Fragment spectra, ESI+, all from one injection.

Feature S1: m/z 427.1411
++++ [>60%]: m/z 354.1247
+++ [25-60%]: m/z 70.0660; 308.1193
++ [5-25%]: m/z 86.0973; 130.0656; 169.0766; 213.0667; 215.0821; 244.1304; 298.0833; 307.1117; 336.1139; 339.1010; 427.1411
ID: Likely formula C24H18N4O4 ([M+H]+, ion C24H19N4O4+). RT 608 s.
Fragment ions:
70.0660 = C4H8N+
130.0656 = C9H8N+
169.0766 = C11H9N2+
213.0667 = C12H9N2O2+
215.0821 = C12H11N2O2+
298.0833 = C15H12N3O4+
308.1193 = C21H14N3+
336.1139 = C22H14N3O+ (C2H5NO3 lost)
354.1247 = C22H16N3O2+ (C2H3NO2 lost)
427.1411 = precursor
Candidates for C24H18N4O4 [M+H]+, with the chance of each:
22% O=C(O)c1cc2c([nH]c3ccccc32)c(C2NC(C(=O)O)Cc3c2[nH]c2ccccc32)n1 (in silico)
78% not listed

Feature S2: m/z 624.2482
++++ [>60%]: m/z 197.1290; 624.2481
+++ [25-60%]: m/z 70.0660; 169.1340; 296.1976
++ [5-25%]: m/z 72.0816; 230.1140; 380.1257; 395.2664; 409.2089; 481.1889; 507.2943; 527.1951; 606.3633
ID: Likely formula C29H39N5O7S ([M+Na]+, ion C29H39N5NaO7S+). This scan alone may not settle the call. RT 641 s.
Fragment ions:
70.0660 = C4H8N+
72.0816 = C4H10N+
169.1340 = C9H17N2O+
197.1290 = C10H17N2O2+
230.1140 = C9H16N3O4+
296.1976 = C15H26N3O3+
395.2664 = C20H35N4O4+
409.2089 = C19H29N4O6+
481.1889 = C23H30N4NaO4S+
527.1951 = C24H32N4NaO6S+ (C5H7NO lost)
624.2481 = precursor
Candidates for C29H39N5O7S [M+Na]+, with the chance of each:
13% CSCCC(NC(=O)C1CCC(=O)N1)C(=O)N1CCCC1C(=O)NC(Cc1ccccc1)C(=O)N1CCCC1C(=O)O (in silico)
87% not listed

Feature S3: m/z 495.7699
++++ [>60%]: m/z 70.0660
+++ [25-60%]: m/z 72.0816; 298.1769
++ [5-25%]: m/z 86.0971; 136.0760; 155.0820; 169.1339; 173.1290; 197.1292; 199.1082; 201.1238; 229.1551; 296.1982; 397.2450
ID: Low-mass fragments fit 173.1290 C8H17N2O2+, 169.1339 C9H17N2O+, 155.0820 C7H11N2O2+, 136.0760 C8H10NO+, 86.0971 C5H12N+. Commonly read as 136.0760 (tyrosine immonium), though other structures fit. Formula: undetermined. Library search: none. RT 644 s.

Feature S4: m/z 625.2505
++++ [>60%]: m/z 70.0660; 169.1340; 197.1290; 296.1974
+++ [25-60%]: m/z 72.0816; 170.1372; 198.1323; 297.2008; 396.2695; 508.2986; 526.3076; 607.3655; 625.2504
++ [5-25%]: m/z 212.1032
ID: Likely formula C29H39N5O7S ([M+Na]+, ion C29H39N5NaO7S+). What was isolated is the M+1 isotope of that ion. RT 629 s.

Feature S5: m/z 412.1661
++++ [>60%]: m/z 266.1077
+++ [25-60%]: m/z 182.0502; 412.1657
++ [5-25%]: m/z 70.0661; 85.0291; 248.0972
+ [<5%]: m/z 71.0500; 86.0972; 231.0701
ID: Precursor loses C6H10O4 to 266.1077. Low-mass fragments fit 85.0291 C4H5O2+. Formula: undetermined. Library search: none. RT 623 s.

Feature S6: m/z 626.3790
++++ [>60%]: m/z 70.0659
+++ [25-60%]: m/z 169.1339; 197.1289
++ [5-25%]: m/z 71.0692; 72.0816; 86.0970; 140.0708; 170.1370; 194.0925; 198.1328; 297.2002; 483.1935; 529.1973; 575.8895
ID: Low-mass fragments fit 169.1339 C9H17N2O+, 140.0708 C7H10NO2+, 86.0970 C5H12N+. Formula: undetermined. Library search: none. RT 633 s.

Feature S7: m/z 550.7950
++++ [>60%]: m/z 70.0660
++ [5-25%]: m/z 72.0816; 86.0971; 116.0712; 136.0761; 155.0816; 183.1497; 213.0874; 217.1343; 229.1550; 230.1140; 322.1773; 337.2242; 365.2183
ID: Low-mass fragments fit 155.0816 C7H11N2O2+, 136.0761 C8H10NO+, 116.0712 C5H10NO2+, 86.0971 C5H12N+. Formula: undetermined. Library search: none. RT 655 s.

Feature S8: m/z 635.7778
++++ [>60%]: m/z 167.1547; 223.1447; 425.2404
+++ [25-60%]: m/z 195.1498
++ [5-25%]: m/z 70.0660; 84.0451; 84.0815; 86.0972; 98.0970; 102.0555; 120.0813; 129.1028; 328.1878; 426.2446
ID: Low-mass fragments fit 167.1547 C10H19N2+, 129.1028 C6H13N2O+, 120.0813 C8H10N+, 102.0555 C4H8NO2+, 98.0970 C6H12N+, 86.0972 C5H12N+, 84.0815 C5H10N+, 84.0451 C4H6NO+. Commonly read as 86.0972 (leucine or isoleucine immonium), 84.0815 (lysine or pipecolate immonium), 84.0451 (glutamate or glutamine fragment), though other structures fit. Formula: undetermined. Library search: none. RT 565 s.

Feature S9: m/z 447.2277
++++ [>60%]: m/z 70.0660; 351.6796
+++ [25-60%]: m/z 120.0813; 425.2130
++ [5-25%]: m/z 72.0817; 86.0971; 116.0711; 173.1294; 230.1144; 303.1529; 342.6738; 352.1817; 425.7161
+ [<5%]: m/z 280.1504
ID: Low-mass fragments fit 173.1294 C8H17N2O2+, 120.0813 C8H10N+, 116.0711 C5H10NO2+, 86.0971 C5H12N+. Commonly read as 120.0813 (phenylalanine immonium), 86.0971 (leucine or isoleucine immonium), though other structures fit. Formula: undetermined. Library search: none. RT 647 s.

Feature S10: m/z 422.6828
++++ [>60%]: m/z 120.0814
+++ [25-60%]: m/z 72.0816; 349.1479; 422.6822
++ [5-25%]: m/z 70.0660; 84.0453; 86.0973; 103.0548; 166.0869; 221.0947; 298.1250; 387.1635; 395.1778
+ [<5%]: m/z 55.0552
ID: Low-mass fragments fit 166.0869 C9H12NO2+, 120.0814 C8H10N+, 103.0548 C8H7+. Commonly read as 120.0814 (phenylalanine immonium), though other structures fit. Formula: undetermined. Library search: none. RT 634 s.

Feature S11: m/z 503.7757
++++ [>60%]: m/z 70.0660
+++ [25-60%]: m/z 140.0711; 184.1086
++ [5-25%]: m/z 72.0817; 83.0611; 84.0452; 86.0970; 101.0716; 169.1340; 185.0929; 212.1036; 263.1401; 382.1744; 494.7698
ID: Low-mass fragments fit 169.1340 C9H17N2O+, 140.0711 C7H10NO2+, 101.0716 C4H9N2O+, 86.0970 C5H12N+, 84.0452 C4H6NO+, 83.0611 C4H7N2+. Formula: undetermined. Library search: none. RT 596 s.

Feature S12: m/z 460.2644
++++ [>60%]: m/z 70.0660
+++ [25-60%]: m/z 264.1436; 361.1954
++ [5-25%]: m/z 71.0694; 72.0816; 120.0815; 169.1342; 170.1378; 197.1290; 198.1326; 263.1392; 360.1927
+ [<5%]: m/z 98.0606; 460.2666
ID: Tentative composition C24H35N4O5+. What was isolated is the M+1 isotope of that ion. RT 630 s.

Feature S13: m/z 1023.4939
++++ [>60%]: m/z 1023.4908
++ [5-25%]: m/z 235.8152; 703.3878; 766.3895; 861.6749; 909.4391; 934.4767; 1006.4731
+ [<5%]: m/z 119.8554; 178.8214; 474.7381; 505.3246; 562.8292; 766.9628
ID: Tentative composition C50H68N10NaO12+. Another ion of the same compound would help confirm this. RT 590 s.

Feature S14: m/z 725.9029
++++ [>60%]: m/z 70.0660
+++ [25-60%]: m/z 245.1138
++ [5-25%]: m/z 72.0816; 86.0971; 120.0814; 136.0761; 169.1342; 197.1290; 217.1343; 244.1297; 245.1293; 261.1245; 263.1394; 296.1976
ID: Low-mass fragments fit 169.1342 C9H17N2O+, 136.0761 C8H10NO+, 120.0814 C8H10N+, 86.0971 C5H12N+. Commonly read as 120.0814 (phenylalanine immonium), though other structures fit. Formula: undetermined. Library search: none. RT 640 s.

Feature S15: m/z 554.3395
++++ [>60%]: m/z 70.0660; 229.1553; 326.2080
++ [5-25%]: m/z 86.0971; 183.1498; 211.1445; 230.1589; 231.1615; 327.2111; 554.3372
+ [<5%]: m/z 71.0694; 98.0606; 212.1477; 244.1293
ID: Likely formula C26H44N6O7 ([M+H]+, ion C26H45N6O7+). What was isolated is the M+1 isotope of that ion. RT 587 s.

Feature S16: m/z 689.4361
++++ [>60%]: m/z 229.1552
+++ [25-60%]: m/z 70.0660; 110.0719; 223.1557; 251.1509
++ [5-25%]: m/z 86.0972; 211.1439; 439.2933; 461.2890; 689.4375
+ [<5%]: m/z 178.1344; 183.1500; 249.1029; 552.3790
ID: Tentatively CC(C)CC(NC(=O)C1CCCN1C(=O)C(CC(C)C)NC(=O)C1CCCN1C(=O)C(CC(C)C)NC(=O)C(N)Cc1cnc[nH]1)C(=O)O or a related isomer (C34H56N8O7, [M+H]+). RT 631 s.
Fragment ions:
70.0660 = C4H8N+
86.0972 = C5H12N+
110.0719 = C5H8N3+
229.1552 = C11H21N2O3+
251.1509 = C12H19N4O2+
461.2890 = C23H37N6O4+
689.4375 = precursor
Candidates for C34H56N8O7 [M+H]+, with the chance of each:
31% CC(C)CC(NC(=O)C1CCCN1C(=O)C(CC(C)C)NC(=O)C1CCCN1C(=O)C(CC(C)C)NC(=O)C(N)Cc1cnc[nH]1)C(=O)O
4% CC(C)CC(N)C(=O)NC(Cc1cnc[nH]1)C(=O)NC(CC(C)C)C(=O)N1CCCC1C(=O)NC(CC(C)C)C(=O)N1CCCC1C(=O)O
65% not listed

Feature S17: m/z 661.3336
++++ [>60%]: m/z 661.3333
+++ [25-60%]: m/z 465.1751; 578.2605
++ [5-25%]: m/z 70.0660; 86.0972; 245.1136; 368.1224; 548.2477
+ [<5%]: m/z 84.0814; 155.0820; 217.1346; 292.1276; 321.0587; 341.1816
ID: Tentative composition C33H46N6NaO7+. RT 633 s.
Fragment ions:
70.0660 = C4H8N+
84.0814 = C5H10N+
86.0972 = C5H12N+
217.1346 = C13H17N2O+
465.1751 = C22H26N4NaO6+
578.2605 = C28H37N5NaO7+ (C5H9N lost)
661.3333 = precursor

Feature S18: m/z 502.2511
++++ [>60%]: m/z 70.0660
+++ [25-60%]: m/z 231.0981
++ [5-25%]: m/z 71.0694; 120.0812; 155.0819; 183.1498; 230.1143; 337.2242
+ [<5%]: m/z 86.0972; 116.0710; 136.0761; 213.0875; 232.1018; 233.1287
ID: Low-mass fragments fit 155.0819 C7H11N2O2+, 120.0812 C8H10N+. Formula: undetermined. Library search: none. RT 600 s.

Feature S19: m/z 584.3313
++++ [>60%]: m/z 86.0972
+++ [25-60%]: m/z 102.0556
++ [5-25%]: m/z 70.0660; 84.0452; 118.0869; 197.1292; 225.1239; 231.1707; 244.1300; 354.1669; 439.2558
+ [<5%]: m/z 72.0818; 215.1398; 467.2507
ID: Likely formula C27H45N5O9 ([M+H]+, ion C27H46N5O9+). RT 640 s.
Fragment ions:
70.0660 = C4H8N+
72.0818 = C4H10N+
84.0452 = C4H6NO+
86.0972 = C5H12N+
102.0556 = C4H8NO2+
118.0869 = C5H12NO2+
197.1292 = C10H17N2O2+
215.1398 = C10H19N2O3+
225.1239 = C11H17N2O3+
231.1707 = C11H23N2O3+
244.1300 = C10H18N3O4+
354.1669 = C16H24N3O6+
439.2558 = C21H35N4O6+
467.2507 = C22H35N4O7+
Candidates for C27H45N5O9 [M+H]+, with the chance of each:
15% CCC(C)C(NC(=O)C1CCC(=O)N1)C(=O)NC(CCC(=O)O)C(=O)NC(C(=O)NC(C(=O)O)C(C)C)C(C)CC (in silico)
85% not listed

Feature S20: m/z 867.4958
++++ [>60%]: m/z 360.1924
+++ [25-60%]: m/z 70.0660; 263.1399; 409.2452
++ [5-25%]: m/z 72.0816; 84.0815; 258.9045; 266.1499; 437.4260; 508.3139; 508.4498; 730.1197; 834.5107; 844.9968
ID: Low-mass fragments fit 84.0815 C5H10N+. Formula: undetermined. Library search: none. RT 636 s.

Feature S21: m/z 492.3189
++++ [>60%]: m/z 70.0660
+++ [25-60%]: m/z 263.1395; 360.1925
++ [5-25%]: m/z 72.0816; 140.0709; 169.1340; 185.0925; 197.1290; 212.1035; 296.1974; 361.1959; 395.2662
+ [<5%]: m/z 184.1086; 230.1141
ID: Tentative composition C25H42N5O5+. RT 620 s.
Fragment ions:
70.0660 = C4H8N+
72.0816 = C4H10N+
140.0709 = C7H10NO2+
169.1340 = C9H17N2O+
184.1086 = C8H14N3O2+
185.0925 = C8H13N2O3+
197.1290 = C10H17N2O2+
212.1035 = C9H14N3O3+
230.1141 = C9H16N3O4+
263.1395 = C14H19N2O3+
296.1974 = C15H26N3O3+
360.1925 = C19H26N3O4+
395.2662 = C20H35N4O4+ (C5H7NO lost)

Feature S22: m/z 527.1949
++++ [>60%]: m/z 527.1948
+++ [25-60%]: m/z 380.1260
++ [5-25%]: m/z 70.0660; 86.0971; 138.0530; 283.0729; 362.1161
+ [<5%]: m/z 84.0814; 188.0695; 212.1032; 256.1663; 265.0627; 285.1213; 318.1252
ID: Tentative composition C24H32N4NaO6S+. RT 603 s.
Fragment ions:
70.0660 = C4H8N+
84.0814 = C5H10N+
86.0971 = C5H12N+
138.0530 = C5H9NNaO2+
212.1032 = C9H14N3O3+
527.1948 = precursor

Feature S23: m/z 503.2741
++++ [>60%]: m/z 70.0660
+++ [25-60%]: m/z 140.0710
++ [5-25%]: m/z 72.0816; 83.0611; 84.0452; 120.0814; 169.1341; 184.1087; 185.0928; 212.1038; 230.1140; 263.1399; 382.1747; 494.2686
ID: Low-mass fragments fit 169.1341 C9H17N2O+, 140.0710 C7H10NO2+, 120.0814 C8H10N+, 83.0611 C4H7N2+. Formula: undetermined. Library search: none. RT 592 s.

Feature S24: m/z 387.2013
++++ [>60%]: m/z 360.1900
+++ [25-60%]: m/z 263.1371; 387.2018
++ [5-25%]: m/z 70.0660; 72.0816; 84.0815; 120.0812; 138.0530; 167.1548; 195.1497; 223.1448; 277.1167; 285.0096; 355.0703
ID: Likely formula C18H28N4O4 ([M+Na]+, ion C18H28N4NaO4+). Another ion of the same compound would help confirm this. RT 623 s.
Fragment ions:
70.0660 = C4H8N+
72.0816 = C4H10N+
84.0815 = C5H10N+
120.0812 = C8H10N+
138.0530 = C5H9NNaO2+
167.1548 = C10H19N2+
195.1497 = C11H19N2O+
223.1448 = C12H19N2O2+
263.1371 = C12H20N2NaO3+
277.1167 = C12H18N2NaO4+
360.1900 = C17H27N3NaO4+ (HCN lost)
387.2018 = precursor

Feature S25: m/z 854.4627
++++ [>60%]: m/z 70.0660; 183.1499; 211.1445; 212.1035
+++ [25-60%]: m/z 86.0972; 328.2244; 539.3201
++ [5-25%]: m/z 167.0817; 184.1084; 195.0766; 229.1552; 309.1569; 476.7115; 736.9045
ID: Likely formula C38H63N9O13 ([M+H]+, ion C38H64N9O13+). RT 568 s.
Fragment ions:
70.0660 = C4H8N+
86.0972 = C5H12N+
167.0817 = C8H11N2O2+
183.1499 = C10H19N2O+
184.1084 = C8H14N3O2+
195.0766 = C9H11N2O3+
211.1445 = C11H19N2O2+
212.1035 = C9H14N3O3+
229.1552 = C11H21N2O3+
309.1569 = C14H21N4O4+
328.2244 = C16H30N3O4+

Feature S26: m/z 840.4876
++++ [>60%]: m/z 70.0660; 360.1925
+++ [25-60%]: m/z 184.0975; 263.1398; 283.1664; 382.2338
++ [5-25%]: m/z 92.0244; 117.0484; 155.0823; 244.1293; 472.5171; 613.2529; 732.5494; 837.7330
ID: Low-mass fragments fit 155.0823 C7H11N2O2+, 92.0244 C4H2N3+. Formula: undetermined. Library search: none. RT 608 s.

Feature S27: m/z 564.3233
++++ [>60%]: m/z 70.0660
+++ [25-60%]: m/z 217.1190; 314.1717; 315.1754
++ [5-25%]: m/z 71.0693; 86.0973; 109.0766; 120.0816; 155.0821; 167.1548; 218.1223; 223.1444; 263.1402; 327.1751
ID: Low-mass fragments fit 167.1548 C10H19N2+, 155.0821 C7H11N2O2+, 120.0816 C8H10N+, 109.0766 C6H9N2+. Formula: undetermined. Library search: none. RT 618 s.

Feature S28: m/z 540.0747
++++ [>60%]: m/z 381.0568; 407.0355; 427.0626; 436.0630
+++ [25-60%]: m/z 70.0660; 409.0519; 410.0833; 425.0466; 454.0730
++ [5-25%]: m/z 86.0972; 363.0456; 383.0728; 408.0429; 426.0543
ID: Low-mass fragments fit 86.0972 C5H12N+. Commonly read as 86.0972 (leucine or isoleucine immonium), though other structures fit. Formula: undetermined. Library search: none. RT 655 s.

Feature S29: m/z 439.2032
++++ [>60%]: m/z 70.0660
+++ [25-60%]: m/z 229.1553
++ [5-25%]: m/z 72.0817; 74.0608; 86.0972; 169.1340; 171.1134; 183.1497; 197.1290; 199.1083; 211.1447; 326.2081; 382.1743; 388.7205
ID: Low-mass fragments fit 171.1134 C8H15N2O2+, 169.1340 C9H17N2O+, 86.0972 C5H12N+. Formula: undetermined. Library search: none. RT 587 s.

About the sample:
Species: Pseudomonas fluorescens
Instrument: Q Exactive
Preparation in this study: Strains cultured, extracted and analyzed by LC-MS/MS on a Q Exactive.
Strain: PgKB31
Title: Tiny Earth JGI strains Batch 1
Tags: Tiny Earth, JGI, Antibiotic Discovery
